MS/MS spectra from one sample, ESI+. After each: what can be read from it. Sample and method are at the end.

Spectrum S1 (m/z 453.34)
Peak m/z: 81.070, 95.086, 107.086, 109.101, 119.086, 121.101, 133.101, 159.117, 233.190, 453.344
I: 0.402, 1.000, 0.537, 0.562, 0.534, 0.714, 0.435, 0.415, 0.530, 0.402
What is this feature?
By mass alone: 119.086 C9H11+, 109.101 C8H13+, 107.086 C8H11+, 95.086 C7H11+, 81.070 C6H9+. Observed at 377 s.

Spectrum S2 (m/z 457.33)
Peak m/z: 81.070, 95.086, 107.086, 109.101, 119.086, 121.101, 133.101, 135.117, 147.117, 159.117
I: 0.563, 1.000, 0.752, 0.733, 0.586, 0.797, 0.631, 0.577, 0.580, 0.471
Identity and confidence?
By mass alone: 119.086 C9H11+, 109.101 C8H13+, 107.086 C8H11+, 95.086 C7H11+, 81.070 C6H9+. Observed at 379 s.

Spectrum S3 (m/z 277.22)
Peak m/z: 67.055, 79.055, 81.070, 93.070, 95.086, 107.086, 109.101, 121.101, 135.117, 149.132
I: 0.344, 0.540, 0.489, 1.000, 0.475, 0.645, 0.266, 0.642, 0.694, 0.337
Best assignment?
By mass alone: 67.055 C5H7+. Observed at 379 s.

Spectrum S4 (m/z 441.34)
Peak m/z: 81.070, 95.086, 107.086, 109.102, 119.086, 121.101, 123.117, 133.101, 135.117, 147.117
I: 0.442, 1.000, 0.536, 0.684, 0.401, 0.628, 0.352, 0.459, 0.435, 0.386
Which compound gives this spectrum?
By mass alone: 119.086 C9H11+, 109.102 C8H13+, 107.086 C8H11+, 95.086 C7H11+, 81.070 C6H9+. Observed at 379 s.

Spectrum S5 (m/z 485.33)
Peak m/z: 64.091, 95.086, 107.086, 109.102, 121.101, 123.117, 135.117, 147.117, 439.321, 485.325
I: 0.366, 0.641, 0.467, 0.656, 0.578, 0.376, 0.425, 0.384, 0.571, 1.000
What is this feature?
By mass alone: 109.102 C8H13+, 107.086 C8H11+, 95.086 C7H11+. Observed at 379 s.

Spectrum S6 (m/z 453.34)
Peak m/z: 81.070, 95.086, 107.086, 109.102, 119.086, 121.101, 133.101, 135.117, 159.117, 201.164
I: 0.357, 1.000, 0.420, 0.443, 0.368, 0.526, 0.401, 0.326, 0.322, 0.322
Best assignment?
By mass alone: 119.086 C9H11+, 109.102 C8H13+, 107.086 C8H11+, 95.086 C7H11+, 81.070 C6H9+. Observed at 380 s.

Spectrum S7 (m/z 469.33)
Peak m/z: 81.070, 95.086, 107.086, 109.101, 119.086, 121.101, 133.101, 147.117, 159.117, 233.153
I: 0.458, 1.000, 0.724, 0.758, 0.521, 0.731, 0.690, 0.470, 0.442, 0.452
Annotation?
By mass alone: 119.086 C9H11+, 109.101 C8H13+, 107.086 C8H11+, 95.086 C7H11+, 81.070 C6H9+. Observed at 381 s.

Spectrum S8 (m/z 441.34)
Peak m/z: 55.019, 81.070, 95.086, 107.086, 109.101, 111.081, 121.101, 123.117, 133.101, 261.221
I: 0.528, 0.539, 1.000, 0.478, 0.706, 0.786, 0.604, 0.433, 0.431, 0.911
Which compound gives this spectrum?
By mass alone: 111.081 C7H11O+, 109.101 C8H13+, 95.086 C7H11+, 81.070 C6H9+, 55.019 C3H3O+. Observed at 383 s.

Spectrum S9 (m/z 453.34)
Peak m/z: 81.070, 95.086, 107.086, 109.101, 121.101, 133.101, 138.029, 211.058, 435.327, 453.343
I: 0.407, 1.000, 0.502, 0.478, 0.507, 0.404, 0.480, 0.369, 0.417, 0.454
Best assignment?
By mass alone: 109.101 C8H13+, 107.086 C8H11+, 95.086 C7H11+, 81.070 C6H9+. Observed at 384 s.

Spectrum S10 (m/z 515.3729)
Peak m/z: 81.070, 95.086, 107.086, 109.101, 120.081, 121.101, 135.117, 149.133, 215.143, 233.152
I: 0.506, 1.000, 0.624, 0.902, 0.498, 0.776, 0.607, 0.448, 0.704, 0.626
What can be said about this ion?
By mass alone: 120.081 C8H10N+, 109.101 C8H13+, 107.086 C8H11+, 95.086 C7H11+, 81.070 C6H9+. Possible markers: 120.081 (phenylalanine immonium). Observed at 384 s.

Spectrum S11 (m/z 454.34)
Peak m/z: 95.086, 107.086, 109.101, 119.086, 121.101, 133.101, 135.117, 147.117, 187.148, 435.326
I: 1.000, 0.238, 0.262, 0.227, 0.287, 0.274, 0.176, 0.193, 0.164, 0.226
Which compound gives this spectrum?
Composition C30H45O3+; not identified further. What was isolated is the M+1 isotope of that ion. Observed at 385 s.

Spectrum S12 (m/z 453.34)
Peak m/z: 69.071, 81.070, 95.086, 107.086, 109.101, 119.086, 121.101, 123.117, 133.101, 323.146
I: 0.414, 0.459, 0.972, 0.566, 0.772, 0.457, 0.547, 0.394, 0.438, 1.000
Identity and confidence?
By mass alone: 119.086 C9H11+, 109.101 C8H13+, 107.086 C8H11+, 95.086 C7H11+, 81.070 C6H9+. Observed at 387 s.

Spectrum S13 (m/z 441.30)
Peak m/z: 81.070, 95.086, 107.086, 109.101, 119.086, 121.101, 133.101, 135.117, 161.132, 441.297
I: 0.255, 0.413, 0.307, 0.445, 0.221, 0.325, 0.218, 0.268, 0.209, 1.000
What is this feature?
By mass alone: 119.086 C9H11+, 109.101 C8H13+, 107.086 C8H11+, 95.086 C7H11+, 81.070 C6H9+. Observed at 389 s.

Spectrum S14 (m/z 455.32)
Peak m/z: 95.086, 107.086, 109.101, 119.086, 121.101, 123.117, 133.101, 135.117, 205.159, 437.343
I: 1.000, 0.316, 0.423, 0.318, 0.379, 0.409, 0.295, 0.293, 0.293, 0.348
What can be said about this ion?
By mass alone: 119.086 C9H11+, 109.101 C8H13+, 107.086 C8H11+, 95.086 C7H11+. Observed at 391 s.

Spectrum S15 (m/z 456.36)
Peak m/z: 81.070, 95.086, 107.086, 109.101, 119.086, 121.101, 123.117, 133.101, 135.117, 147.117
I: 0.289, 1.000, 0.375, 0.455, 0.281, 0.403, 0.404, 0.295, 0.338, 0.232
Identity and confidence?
By mass alone: 119.086 C9H11+, 109.101 C8H13+, 107.086 C8H11+, 95.086 C7H11+, 81.070 C6H9+. Observed at 391 s.

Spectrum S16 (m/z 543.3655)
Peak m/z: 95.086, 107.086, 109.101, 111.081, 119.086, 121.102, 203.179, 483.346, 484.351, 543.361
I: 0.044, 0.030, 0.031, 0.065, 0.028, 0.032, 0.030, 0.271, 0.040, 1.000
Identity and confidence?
By mass alone: 119.086 C9H11+, 111.081 C7H11O+, 109.101 C8H13+, 107.086 C8H11+, 95.086 C7H11+. Observed at 391 s.

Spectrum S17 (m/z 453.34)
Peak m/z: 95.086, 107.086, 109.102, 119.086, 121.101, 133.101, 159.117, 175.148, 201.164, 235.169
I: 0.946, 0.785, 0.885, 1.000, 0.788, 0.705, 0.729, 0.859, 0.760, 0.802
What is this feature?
By mass alone: 119.086 C9H11+, 109.102 C8H13+, 107.086 C8H11+, 95.086 C7H11+. Observed at 391 s.

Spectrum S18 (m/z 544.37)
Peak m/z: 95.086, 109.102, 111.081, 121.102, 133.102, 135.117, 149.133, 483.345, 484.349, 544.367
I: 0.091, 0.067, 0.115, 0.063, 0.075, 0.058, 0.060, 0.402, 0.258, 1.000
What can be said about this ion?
By mass alone: 111.081 C7H11O+, 109.102 C8H13+, 95.086 C7H11+. Observed at 392 s.

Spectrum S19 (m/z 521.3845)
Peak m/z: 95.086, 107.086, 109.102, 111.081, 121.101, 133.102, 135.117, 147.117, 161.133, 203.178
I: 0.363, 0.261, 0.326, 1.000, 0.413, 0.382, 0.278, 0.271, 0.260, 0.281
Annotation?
By mass alone: 111.081 C7H11O+, 109.102 C8H13+, 107.086 C8H11+, 95.086 C7H11+. Observed at 392 s.

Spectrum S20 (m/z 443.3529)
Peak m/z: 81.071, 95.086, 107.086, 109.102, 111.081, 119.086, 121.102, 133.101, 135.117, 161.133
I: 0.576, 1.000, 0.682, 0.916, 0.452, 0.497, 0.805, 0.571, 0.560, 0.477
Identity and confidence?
By mass alone: 119.086 C9H11+, 109.102 C8H13+, 107.086 C8H11+, 95.086 C7H11+, 81.071 C6H9+. Observed at 393 s.

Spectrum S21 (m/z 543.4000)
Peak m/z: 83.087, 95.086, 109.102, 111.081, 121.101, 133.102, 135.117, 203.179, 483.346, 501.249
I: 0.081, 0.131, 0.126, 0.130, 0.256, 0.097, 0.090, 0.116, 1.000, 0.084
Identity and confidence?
By mass alone: 111.081 C7H11O+, 109.102 C8H13+, 95.086 C7H11+. Observed at 393 s.

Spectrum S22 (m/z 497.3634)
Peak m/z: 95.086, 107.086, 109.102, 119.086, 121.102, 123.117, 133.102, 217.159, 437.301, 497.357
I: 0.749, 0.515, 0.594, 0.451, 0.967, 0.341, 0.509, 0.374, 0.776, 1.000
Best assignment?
By mass alone: 119.086 C9H11+, 109.102 C8H13+, 107.086 C8H11+, 95.086 C7H11+. Observed at 393 s.

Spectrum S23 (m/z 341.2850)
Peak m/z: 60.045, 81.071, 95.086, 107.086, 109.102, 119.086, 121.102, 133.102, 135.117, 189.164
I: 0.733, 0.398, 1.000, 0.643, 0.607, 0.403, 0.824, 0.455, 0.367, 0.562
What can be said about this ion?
By mass alone: 119.086 C9H11+, 109.102 C8H13+, 107.086 C8H11+, 95.086 C7H11+, 81.071 C6H9+. Observed at 394 s.

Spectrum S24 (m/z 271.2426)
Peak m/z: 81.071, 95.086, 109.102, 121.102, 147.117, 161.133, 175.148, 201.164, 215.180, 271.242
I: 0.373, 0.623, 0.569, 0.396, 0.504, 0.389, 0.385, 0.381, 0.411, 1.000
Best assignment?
By mass alone: 109.102 C8H13+, 95.086 C7H11+, 81.071 C6H9+. Observed at 394 s.

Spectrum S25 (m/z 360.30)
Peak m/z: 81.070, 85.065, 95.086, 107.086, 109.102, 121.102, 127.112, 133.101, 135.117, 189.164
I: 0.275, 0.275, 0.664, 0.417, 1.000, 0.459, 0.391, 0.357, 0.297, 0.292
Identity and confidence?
By mass alone: 127.112 C8H15O+, 109.102 C8H13+, 107.086 C8H11+, 95.086 C7H11+, 85.065 C5H9O+. Observed at 394 s.

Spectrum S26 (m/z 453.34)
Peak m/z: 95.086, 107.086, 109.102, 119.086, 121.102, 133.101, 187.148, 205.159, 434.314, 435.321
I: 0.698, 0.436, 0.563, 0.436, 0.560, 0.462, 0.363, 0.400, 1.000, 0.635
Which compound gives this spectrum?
By mass alone: 119.086 C9H11+, 109.102 C8H13+, 107.086 C8H11+, 95.086 C7H11+. Observed at 394 s.

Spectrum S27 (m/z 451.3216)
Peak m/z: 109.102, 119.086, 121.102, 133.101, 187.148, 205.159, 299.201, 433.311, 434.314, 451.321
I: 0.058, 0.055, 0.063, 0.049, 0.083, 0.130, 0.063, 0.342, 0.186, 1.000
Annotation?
By mass alone: 119.086 C9H11+, 109.102 C8H13+. Observed at 395 s.

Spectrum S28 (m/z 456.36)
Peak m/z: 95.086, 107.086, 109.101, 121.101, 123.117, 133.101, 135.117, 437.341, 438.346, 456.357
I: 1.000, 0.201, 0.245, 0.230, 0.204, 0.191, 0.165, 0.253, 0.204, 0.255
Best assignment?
By mass alone: 109.101 C8H13+, 107.086 C8H11+, 95.086 C7H11+. Observed at 395 s.

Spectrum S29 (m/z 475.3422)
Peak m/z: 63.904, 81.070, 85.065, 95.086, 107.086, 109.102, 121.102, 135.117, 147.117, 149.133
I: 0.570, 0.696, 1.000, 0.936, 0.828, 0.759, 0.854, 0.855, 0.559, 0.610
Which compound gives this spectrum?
By mass alone: 109.102 C8H13+, 107.086 C8H11+, 95.086 C7H11+, 85.065 C5H9O+, 81.070 C6H9+. Observed at 396 s.

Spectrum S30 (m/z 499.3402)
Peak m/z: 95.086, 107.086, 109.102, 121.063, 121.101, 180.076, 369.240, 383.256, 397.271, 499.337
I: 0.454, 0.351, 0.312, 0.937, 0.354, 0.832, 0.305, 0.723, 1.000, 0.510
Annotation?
By mass alone: 109.102 C8H13+, 107.086 C8H11+, 95.086 C7H11+. Observed at 396 s.

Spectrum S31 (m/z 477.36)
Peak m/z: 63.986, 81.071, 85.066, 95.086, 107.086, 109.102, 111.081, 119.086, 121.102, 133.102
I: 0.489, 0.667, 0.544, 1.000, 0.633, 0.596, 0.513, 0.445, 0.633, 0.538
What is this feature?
By mass alone: 109.102 C8H13+, 107.086 C8H11+, 95.086 C7H11+, 85.066 C5H9O+, 81.071 C6H9+. Observed at 396 s.

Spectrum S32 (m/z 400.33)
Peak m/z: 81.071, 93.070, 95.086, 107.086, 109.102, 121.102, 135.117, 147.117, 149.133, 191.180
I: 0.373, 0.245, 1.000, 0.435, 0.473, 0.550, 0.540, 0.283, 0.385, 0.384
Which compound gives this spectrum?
By mass alone: 109.102 C8H13+, 107.086 C8H11+, 95.086 C7H11+, 93.070 C7H9+, 81.071 C6H9+. Observed at 398 s.

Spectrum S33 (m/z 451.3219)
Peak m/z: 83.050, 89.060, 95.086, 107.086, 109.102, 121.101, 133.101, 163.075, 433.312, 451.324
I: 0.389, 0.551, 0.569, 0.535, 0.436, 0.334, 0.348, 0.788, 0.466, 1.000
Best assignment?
By mass alone: 109.102 C8H13+, 107.086 C8H11+, 95.086 C7H11+, 89.060 C4H9O2+, 83.050 C5H7O+. Possible markers: 89.060 (polyethylene glycol unit). Observed at 399 s.

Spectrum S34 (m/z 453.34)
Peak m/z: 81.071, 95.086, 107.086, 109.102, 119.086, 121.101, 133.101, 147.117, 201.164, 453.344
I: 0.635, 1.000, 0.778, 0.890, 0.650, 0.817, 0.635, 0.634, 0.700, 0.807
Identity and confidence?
By mass alone: 119.086 C9H11+, 109.102 C8H13+, 107.086 C8H11+, 95.086 C7H11+, 81.071 C6H9+. Observed at 400 s.

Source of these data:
Organism: Euphorbiaceae
MS platform: Q-Exactive Plus
Preparation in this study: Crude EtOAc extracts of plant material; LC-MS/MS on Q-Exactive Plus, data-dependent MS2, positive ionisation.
Method: Q-Exactive Plus, ddMS2, positive mode
Setting: New Caledonia
Extract: ethyl acetate
Material: plant crude extract
Title: New Caledonian Euphorbiaceae part2
